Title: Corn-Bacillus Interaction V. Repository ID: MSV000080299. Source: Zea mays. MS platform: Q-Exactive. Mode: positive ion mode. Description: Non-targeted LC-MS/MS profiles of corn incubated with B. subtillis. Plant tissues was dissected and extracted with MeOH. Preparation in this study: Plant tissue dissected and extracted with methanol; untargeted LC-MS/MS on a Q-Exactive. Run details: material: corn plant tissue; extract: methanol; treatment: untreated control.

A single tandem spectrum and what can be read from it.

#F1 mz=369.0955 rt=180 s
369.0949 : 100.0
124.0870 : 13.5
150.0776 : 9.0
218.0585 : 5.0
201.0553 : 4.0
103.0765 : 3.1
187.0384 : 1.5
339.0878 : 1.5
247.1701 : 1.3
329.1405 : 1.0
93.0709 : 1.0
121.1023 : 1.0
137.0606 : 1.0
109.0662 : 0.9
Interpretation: Composition C18H18NaO7+; not identified further. This ion alone may not settle the call.
